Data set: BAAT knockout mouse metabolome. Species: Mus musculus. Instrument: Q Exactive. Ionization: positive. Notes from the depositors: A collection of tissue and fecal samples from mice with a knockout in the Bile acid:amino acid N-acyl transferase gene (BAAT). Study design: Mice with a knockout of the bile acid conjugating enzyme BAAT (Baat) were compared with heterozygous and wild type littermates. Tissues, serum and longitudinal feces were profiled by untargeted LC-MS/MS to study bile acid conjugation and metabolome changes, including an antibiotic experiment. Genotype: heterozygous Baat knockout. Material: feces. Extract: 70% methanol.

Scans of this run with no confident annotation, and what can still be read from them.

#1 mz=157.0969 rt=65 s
* 53.9393 : 5
* 55.0544 : 24 "C4H7+"
* 60.0446 : 5 "C2H6NO+ loss of C5H7NO"
* 72.0443 : 6 "C3H6NO+ loss of C4H7NO"
* 72.0807 : 40 "C4H10N+ loss of C3H3NO2"
* 98.0599 : 100 "C5H8NO+ loss of C2H5NO"
* 114.0913 : 7 "C6H12NO+ loss of HNCO"
* 115.0865 : 73 "C5H11N2O+ loss of C2H2O"
* 157.0967 : 5 "C7H13N2O2+ precursor"
Likely formula C7H12N2O2 ([M+H]+, ion C7H13N2O2+).

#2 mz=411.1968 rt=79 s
* 52.0404 : 6
* 60.0446 : 9 "C2H6NO+"
* 68.0492 : 7 "C4H6N+"
* 70.9075 : 6
* 87.0551 : 6 "C3H7N2O+"
* 121.0289 : 16 "C7H5O2+"
* 125.8916 : 7
* 151.0387 : 34 "C8H7O3+"
* 178.0502 : 15 "C9H8NO3+"
* 179.0332 : 39 "C9H7O4+"
* 182.0433 : 13
* 196.0608 : 12 "C9H10NO4+"
* 208.7718 : 8
* 214.0713 : 7 "C9H12NO5+"
* 216.9855 : 8
* 293.9775 : 8
* 316.1027 : 100 "C13H18NO8+ loss of C3H13NO2"
* 334.1104 : 16
Likely formula C16H27NO10 ([M+NH4]+, ion C16H31N2O10+). Likely class: Organooxygen compounds.

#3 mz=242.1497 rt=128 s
* 56.0496 : 4 "C3H6N+"
* 83.0602 : 100 "C4H7N2+"
* 196.1451 : 11 "C10H18N3O+ loss of CH2O2"
* 242.1496 : 49 "C11H20N3O3+ precursor"
Likely formula C11H19N3O3 ([M+H]+, ion C11H20N3O3+). Likely class: Carboxylic acids and derivatives.
Possible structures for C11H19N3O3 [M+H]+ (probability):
- CC(C)CC(NC(=O)C1CCC(N)=N1)C(=O)O (in silico) 0.10
- CCC(C)C(NC(=O)C1CCC(N)=N1)C(=O)O (in silico) 0.09
- other 0.81

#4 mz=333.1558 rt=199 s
* 56.0497 : 11 "C3H6N+"
* 69.0698 : 14 "C5H9+"
* 70.0652 : 13 "C4H8N+"
* 72.0807 : 13 "C4H10N+"
* 81.0697 : 7 "C6H9+"
* 83.0602 : 100 "C4H7N2+"
* 84.0443 : 62 "C4H6NO+"
* 84.0808 : 18 "C5H10N+"
* 86.0964 : 35 "C5H12N+"
* 87.0995 : 8
* 101.0708 : 8 "C4H9N2O+"
* 118.0648 : 7 "C8H8N+"
* 120.0802 : 7 "C8H10N+"
* 121.1010 : 8 "C9H13+"
* 129.0655 : 7 "C5H9N2O2+"
* 130.0652 : 66 "C9H8N+"
* 132.0806 : 29 "C9H10N+"
* 139.0501 : 7 "C6H7N2O2+"
* 139.1110 : 11 "C9H15O+"
* 144.0806 : 7 "C10H10N+"
* 146.0603 : 27 "C9H8NO+"
* 159.0914 : 19 "C10H11N2+"
* 170.0595 : 10 "C11H8NO+"
* 185.1186 : 6
* 188.0704 : 74 "C11H10NO2+"
* 199.1807 : 8
* 203.1274 : 22
* 204.1318 : 8
* 205.0968 : 13 "C11H13N2O2+"
* 225.1012 : 9 "C14H13N2O+"
* 259.1898 : 20
* 270.1239 : 21 "C15H16N3O2+ loss of CH5NO2"
* 280.1095 : 8
* 315.1444 : 97 "C16H19N4O3+ loss of H2O"
* 316.1294 : 49 "C16H18N3O4+ loss of NH3"
* 333.1531 : 9 "C16H21N4O4+ precursor"
Tentatively Glutaminyl-tryptophan, NC(=O)CCC(N)C(=O)NC(Cc1c[nH]c2ccccc12)C(=O)O or a related isomer (C16H20N4O4, [M+H]+). Likely class: Carboxylic acids and derivatives.
Possible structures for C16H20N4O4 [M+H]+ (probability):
- Glutaminyl-tryptophan, NC(=O)CCC(N)C(=O)NC(Cc1c[nH]c2ccccc12)C(=O)O 0.62
- NC(=O)C(N)CCC(=O)NC(Cc1c[nH]c2ccccc12)C(=O)O 0.04
- other 0.34

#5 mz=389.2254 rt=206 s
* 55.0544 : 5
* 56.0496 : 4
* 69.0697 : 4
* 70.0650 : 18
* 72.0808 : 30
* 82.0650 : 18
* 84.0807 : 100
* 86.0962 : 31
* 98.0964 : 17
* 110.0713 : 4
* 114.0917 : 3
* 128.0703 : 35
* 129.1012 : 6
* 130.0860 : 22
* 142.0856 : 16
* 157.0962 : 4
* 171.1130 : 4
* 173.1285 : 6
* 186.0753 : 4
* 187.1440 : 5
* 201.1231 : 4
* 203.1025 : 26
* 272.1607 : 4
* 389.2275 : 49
Low-mass fragments fit 173.1285 C8H17N2O2+, 142.0856 C7H12NO2+, 130.0860 C6H12NO2+, 128.0703 C6H10NO2+, 98.0964 C6H12N+, 86.0962 C5H12N+, 84.0807 C5H10N+, 82.0650 C5H8N+, 72.0808 C4H10N+, 70.0650 C4H8N+, 55.0544 C4H7+. Possible markers: 86.0962 (leucine or isoleucine immonium), 84.0807 (lysine or pipecolate immonium), 70.0650 (proline immonium). Tentative formulas, best first: C22H33N2O2S+ (score 0.26, explains 79%). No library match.

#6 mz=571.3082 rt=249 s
* 55.0495 : 5
* 70.0651 : 100 "C4H8N+"
* 72.0807 : 10 "C4H10N+"
* 84.0806 : 12 "C5H10N+"
* 86.0963 : 53 "C5H12N+"
* 125.0707 : 11 "C6H9N2O+"
* 125.8511 : 4
* 185.0925 : 9 "C8H13N2O3+"
* 195.0760 : 31 "C9H11N2O3+"
* 197.7916 : 6
* 201.1230 : 9 "C9H17N2O3+"
* 212.1028 : 25 "C9H14N3O3+"
* 213.0875 : 11
* 268.0922 : 6 "C11H14N3O5+"
* 292.0922 : 13 "C13H14N3O5+"
* 293.0746 : 5
* 309.1186 : 11
* 310.1048 : 10
* 327.1263 : 9 "C8H19N6O8+"
* 388.6800 : 6
* 440.2140 : 17 "C19H30N5O7+"
* 457.2664 : 7
* 490.0170 : 6
* 571.3040 : 16 "C25H43N6O9+ precursor"
Ion formula probably C25H43N6O9+.

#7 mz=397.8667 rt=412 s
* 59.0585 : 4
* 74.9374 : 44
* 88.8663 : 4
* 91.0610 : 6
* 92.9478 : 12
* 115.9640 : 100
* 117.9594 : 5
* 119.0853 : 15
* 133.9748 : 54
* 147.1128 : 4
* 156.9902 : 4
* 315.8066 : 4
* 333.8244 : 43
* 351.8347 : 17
Reads as inorganic or metal-containing ion.

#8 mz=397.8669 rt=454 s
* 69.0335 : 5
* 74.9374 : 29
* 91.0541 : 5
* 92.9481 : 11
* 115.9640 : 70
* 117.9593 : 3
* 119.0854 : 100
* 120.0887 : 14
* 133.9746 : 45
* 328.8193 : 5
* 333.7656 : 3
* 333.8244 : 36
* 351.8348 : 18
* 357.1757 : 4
Reads as inorganic or metal-containing ion.

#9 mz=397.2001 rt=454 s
* 74.9374 : 15
* 92.9478 : 3
* 115.9640 : 30
* 119.0854 : 100 "C9H11+"
* 133.9744 : 17
* 333.8237 : 11
* 351.8354 : 6
Ion formula probably C24H29O5+. Another ion of the same compound would help confirm this.

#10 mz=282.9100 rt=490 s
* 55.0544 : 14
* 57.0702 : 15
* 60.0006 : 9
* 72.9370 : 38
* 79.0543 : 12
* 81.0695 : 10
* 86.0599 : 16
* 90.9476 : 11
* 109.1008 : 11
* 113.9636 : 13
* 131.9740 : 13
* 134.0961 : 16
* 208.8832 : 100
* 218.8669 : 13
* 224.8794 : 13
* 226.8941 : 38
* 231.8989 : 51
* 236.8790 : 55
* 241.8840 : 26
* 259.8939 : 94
Reads as inorganic or metal-containing ion.

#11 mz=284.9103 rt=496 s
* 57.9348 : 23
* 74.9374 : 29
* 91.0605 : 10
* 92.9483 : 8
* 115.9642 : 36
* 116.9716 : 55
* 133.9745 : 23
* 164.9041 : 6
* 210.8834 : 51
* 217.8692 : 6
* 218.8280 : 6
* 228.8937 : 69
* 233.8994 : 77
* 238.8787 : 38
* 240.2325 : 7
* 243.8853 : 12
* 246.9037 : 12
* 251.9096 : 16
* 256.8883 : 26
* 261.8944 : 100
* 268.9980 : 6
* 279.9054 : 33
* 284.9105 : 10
Reads as inorganic or metal-containing ion.
